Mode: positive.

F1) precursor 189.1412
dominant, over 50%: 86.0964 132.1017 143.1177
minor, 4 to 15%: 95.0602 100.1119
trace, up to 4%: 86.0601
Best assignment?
Tentative composition C9H21N2S+. Some main peaks are unassigned, so the spectrum may be mixed. Retention 0.6 min.

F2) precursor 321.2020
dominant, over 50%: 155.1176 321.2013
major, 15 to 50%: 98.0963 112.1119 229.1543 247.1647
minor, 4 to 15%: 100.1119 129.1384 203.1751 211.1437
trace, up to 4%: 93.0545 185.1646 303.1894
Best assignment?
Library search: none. Ranked ion formulas (unconfirmed): C14H29N2O6+, score 0.85. Top candidate: [M+H]+ of C14H28N2O6. Assuming C14H29N2O6+: peaks explained: 247.1647 C11H23N2O4+, 229.1543 C11H21N2O3+, 211.1437 C11H19N2O2+, 203.1751 C10H23N2O2+, 155.1176 C8H15N2O+, 129.1384 C7H17N2+, 112.1119 C7H14N+, 100.1119 C6H14N+, 98.0963 C6H12N+. Retention 0.5 min.

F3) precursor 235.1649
dominant, over 50%: 143.1176 [C7H15N2O+ loss of C3H8O3] 235.1649 [C10H23N2O4+ (precursor)]
major, 15 to 50%: 100.1119 [C6H14N+] 117.1384 [C6H17N2+]
minor, 4 to 15%: 75.0442 [C3H7O2+] 83.0855 [C6H11+] 93.0545 [C3H9O3+] 126.0911 [C7H12NO+] 217.1544 [C10H21N2O3+ loss of H2O]
trace, up to 4%: 98.0963
What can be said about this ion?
Tentative composition C10H23N2O4+. Retention 0.4 min.

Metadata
Sample origin: Homo sapiens
Instrument: Q Exactive
Method: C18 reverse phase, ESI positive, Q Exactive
Extract: methanol-water (1:1)
Material: tooth powder
Clinical group: no disease reported
Title: phase2 1000 teeth
